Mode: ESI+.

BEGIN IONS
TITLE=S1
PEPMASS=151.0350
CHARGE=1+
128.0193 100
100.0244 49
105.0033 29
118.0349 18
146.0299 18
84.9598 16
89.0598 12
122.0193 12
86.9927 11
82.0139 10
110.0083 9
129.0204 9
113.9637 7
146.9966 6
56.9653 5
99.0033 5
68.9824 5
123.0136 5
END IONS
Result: Likely magnesium adduct ion: MgC5H7N2O2+. This scan alone may not settle the call. (p = 0.77). It comes off at 11 s.

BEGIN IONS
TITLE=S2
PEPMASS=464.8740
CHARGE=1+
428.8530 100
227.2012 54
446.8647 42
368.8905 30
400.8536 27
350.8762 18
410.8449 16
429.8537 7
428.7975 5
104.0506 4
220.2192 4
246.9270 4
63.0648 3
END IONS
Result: Likely inorganic or metal-containing ion. (p = 0.80). It comes off at 11 s.

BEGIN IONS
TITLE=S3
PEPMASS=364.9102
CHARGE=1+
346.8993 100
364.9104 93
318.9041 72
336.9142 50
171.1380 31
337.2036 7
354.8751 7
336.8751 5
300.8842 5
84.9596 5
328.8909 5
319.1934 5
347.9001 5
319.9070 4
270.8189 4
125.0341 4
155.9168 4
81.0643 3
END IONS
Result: Likely inorganic or metal-containing ion. (p = 0.80). It comes off at 11 s.

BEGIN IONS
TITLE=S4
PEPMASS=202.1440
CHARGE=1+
184.1333 100 C10H18NO2+ (H2O lost)
84.9598 24
156.1747 22
184.9693 21
202.1441 18 precursor
156.1384 11 C9H18NO+ (CH2O2 lost)
86.0966 10 C5H12N+ (C5H8O3 lost)
161.0023 10
128.1070 6 C7H14NO+ (C3H6O2 lost)
157.0174 6
56.9653 6
178.9757 6
193.9461 6
102.9704 5
175.0281 5
185.1372 5
72.0810 4 C4H10N+ (C6H10O3 lost)
95.0492 4 C6H7O+ (C4H13NO2 lost)
END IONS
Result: Ion formula probably C10H20NO3+. (p = 0.88). It comes off at 11 s.

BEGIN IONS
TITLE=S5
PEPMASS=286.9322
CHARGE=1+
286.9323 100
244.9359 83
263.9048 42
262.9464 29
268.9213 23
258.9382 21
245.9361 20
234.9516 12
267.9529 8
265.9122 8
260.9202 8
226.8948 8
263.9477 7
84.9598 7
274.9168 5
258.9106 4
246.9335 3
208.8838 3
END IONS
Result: Likely inorganic or metal-containing ion. (p = 0.80). It comes off at 11 s.

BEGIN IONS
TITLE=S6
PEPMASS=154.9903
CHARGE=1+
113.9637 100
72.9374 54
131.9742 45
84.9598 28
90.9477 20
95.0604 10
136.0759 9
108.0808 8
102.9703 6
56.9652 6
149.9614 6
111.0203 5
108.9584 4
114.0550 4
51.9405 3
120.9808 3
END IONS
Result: Likely inorganic or metal-containing ion. (p = 0.80). It comes off at 12 s.

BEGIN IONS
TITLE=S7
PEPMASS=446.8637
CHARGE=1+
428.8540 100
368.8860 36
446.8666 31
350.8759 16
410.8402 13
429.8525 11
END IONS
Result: Likely inorganic or metal-containing ion. (p = 0.80). It comes off at 12 s.

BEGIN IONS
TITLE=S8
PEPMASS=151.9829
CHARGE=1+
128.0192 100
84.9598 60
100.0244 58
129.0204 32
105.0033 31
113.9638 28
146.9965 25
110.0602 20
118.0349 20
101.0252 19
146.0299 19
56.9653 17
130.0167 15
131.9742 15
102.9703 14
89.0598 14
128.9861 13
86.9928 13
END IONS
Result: Unknown. It comes off at 12 s.

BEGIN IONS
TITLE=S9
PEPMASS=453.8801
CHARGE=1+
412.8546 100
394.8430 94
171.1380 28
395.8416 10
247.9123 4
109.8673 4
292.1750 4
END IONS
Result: Likely inorganic or metal-containing ion. (p = 0.80). It comes off at 12 s.

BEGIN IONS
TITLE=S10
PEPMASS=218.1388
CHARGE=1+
200.1282 100 C10H18NO3+ (H2O lost)
194.9435 26
84.9598 25
191.9414 25
218.1389 14 precursor
200.9466 13
182.9363 8
200.9256 7
180.9313 7
200.1646 7
201.1312 5
56.9653 5
149.0122 5
199.9966 5
72.0811 5 C4H10N+ (C6H10O4 lost)
88.9525 4
102.9703 4
208.9266 4
END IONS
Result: Ion formula probably C10H20NO4+. (p = 0.86). It comes off at 12 s.

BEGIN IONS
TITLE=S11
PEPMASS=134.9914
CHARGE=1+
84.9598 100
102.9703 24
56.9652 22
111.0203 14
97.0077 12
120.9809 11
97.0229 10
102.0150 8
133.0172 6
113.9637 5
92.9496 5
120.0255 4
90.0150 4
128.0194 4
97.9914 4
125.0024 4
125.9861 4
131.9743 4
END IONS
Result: Likely inorganic or metal-containing ion. This scan alone may not settle the call. (p = 0.78). It comes off at 13 s.

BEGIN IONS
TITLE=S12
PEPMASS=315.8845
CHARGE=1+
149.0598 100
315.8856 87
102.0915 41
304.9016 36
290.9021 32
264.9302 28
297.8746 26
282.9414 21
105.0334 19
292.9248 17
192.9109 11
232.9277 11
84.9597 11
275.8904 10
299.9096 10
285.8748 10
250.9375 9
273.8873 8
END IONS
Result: Likely inorganic or metal-containing ion. (p = 0.80). It comes off at 13 s.

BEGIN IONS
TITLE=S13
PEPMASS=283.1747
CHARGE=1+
89.0598 100 C4H9O2+ (C8H18O5 lost)
133.0860 44
57.0704 11 C4H9+
71.0858 10 C5H11+
83.0856 9 C6H11+
69.0702 8 C5H9+
97.1012 8 C7H13+ (C5H14O7 lost)
177.1121 8 C8H17O4+ (C4H10O3 lost)
239.1489 8 C10H23O6+ (C2H4O lost)
81.0702 7 C6H9+
264.9953 7
135.1169 7 C10H15+ (C2H12O7 lost)
95.0856 6 C7H11+ (C5H16O7 lost)
121.1014 6 C9H13+ (C3H14O7 lost)
236.9482 6
247.2417 6
149.1325 6 C11H17+ (CH10O7 lost)
85.1012 5 C6H13+ (C6H14O7 lost)
END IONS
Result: [M+H]+ of C12H26O7, probably Hexaethylene glycol, OCCOCCOCCOCCOCCOCCO. (p = 0.79). It comes off at 13 s.
Structure candidates for C12H26O7 [M+H]+, most likely first: 79% Hexaethylene glycol, OCCOCCOCCOCCOCCOCCO | 21% none of these

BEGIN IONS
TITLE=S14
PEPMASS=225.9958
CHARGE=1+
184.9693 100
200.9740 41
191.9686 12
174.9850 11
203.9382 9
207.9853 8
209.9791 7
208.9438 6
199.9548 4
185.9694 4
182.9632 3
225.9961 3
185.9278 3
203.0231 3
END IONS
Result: Likely inorganic or metal-containing ion. (p = 0.80). It comes off at 14 s.

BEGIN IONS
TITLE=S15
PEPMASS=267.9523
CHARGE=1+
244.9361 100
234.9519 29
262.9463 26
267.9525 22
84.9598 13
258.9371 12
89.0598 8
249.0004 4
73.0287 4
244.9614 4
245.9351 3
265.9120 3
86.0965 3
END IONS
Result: Likely inorganic or metal-containing ion. (p = 0.80). It comes off at 14 s.

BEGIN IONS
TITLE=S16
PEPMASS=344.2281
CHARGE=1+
85.0285 100 C4H5O2+
91.0390 62 C3H7O3+
145.0495 61 C6H9O4+ (C8H25NO4 lost)
89.0598 51 C4H9O2+
127.0390 38 C6H7O3+
97.0284 38 C5H5O2+
163.0602 38 C6H11O5+ (C8H23NO3 lost)
133.0860 34
61.0288 29 C2H5O2+
73.0287 19 C3H5O2+
75.0443 14 C3H7O2+
146.0530 14
86.0317 14
327.2014 12 C14H31O8+ (NH3 lost)
128.0425 9
191.0392 9
164.0638 9
177.1124 9 C8H17O4+ (C6H17NO4 lost)
END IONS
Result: Likely formula C14H30O8 ([M+NH4]+, ion C14H34NO8+). (p = 0.86). It comes off at 14 s.

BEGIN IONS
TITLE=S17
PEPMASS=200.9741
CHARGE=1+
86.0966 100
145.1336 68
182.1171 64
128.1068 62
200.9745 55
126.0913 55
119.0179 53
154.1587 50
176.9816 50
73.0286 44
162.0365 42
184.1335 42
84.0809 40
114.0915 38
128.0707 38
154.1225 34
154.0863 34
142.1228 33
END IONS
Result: Not annotated. It comes off at 15 s.

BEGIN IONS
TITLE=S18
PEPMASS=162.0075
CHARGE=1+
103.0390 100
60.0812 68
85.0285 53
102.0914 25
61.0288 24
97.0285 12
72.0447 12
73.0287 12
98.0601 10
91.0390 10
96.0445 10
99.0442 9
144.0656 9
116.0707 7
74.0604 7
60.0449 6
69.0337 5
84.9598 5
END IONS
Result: Small ions: 85.0285 C4H5O2+, 73.0287 C3H5O2+. Possible markers: 85.0285 (the acylcarnitine marker). It comes off at 15 s.

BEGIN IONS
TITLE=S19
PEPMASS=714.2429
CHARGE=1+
714.2418 100 precursor
388.1206 83 C14H23NNaO10+
511.1646 79
413.1027 73 C16H22NaO11+
135.0028 55
104.9925 49
365.1049 41 C12H22NaO11+
568.1879 40
240.9669 36 CH5O14+
170.9699 26
225.0344 26
90.9766 25
116.9922 23
270.9779 21 C2H7O15+
353.0818 18 C23H13O4+
252.9663 17 C2H5O14+
549.0779 15
203.0523 15 C6H12NaO6+
END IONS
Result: Likely formula C26H45NO20 ([M+Na]+, ion C26H45NNaO20+). Likely class: Organooxygen compounds. (p = 0.97). It comes off at 16 s.
Structure candidates for C26H45NO20 [M+Na]+, most likely first: 12% Alpha-Tetrasaccharide, CC(=O)NC1C(OC2C(O)C(CO)OC(OC(C(O)CO)C(O)C(O)C=O)C2OC2OC(C)C(O)C(O)C2O)OC(CO)C(O)C1O | 6% alpha-Galp-(1->3)-[alpha-Fucp-(1->2)]-Galp-(1->3)-GalpNAc, CC(=O)NC1C(O)OC(CO)C(O)C1OC1OC(CO)C(O)C(OC2OC(CO)C(O)C(O)C2O)C1OC1OC(C)C(O)C(O)C1O | 4% CC(=O)NC1C(OC2C(O)C(CO)OC(OC3C(CO)OC(O)C(O)C3OC3OC(C)C(O)C(O)C3O)C2O)OC(CO)C(O)C1O | 78% none of these

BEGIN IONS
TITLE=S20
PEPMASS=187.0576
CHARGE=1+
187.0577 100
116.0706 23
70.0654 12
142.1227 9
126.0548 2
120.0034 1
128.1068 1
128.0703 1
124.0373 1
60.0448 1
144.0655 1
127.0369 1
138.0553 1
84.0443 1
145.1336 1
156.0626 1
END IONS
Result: No annotation. It comes off at 17 s.

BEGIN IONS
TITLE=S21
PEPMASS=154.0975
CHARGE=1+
95.0604 100 C5H7N2+ (C2H5NO lost)
154.0975 36 precursor
112.0869 30 C5H10N3+ (C2H2O lost)
136.0869 21 C7H10N3+ (H2O lost)
136.0482 8
96.0635 3
END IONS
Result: [M+H]+ of C7H11N3O, probably N-Acetylhistamine, CC(=O)NCCc1c[nH]cn1. (p = 0.88). It comes off at 18 s.
Structure candidates for C7H11N3O [M+H]+, most likely first: 88% N-Acetylhistamine, CC(=O)NCCc1c[nH]cn1 | 12% none of these

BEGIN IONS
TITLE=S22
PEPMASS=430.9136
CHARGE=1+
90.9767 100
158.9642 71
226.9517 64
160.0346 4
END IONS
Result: Likely salt cluster ion: C6H6O12Na7+. (p = 0.84). It comes off at 18 s.

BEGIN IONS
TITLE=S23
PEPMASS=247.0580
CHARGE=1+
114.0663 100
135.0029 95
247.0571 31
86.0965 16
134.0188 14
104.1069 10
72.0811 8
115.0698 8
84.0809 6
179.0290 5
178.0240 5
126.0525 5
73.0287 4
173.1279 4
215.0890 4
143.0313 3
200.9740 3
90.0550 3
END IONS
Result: Small ions: 86.0965 C5H12N+, 84.0809 C5H10N+, 72.0811 C4H10N+. Possible markers: 86.0965 (leucine or isoleucine immonium). It comes off at 18 s.

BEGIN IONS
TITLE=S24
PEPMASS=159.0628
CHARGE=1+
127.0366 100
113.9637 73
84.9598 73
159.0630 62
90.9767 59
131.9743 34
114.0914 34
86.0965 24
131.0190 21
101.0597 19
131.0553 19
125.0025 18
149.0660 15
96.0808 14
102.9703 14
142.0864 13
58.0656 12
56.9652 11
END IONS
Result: Precursor loses CH4O to 127.0366. It comes off at 19 s.

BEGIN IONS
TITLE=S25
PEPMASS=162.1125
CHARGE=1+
162.1125 100 precursor
84.9598 34
103.0390 27 C4H7O3+ (C3H9N lost)
60.0812 20 C3H10N+ (C4H6O3 lost)
133.0345 9
85.0285 8 C4H5O2+ (C3H11NO lost)
145.0345 8
102.0913 8 C5H12NO+ (C2H4O2 lost)
90.0550 7 C3H8NO2+ (C4H8O lost)
102.9703 7
62.9821 7
102.0550 6 C4H8NO2+ (C3H8O lost)
134.0356 5
135.0318 4
56.9652 4
74.0603 4 C3H8NO+ (C4H8O2 lost)
151.0453 3
120.9808 3
END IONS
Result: Ion formula C7H16NO3+; adduct and structure open. (p = 0.97). It comes off at 19 s.

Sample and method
Species: Homo sapiens
Instrument: Q Exactive
Study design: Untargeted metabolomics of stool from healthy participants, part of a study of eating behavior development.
Method: C18 RP-UHPLC, Q Exactive, positive mode
Material: stool
Extract: ethanol-water (9:1)
Clinical group: healthy
Dataset: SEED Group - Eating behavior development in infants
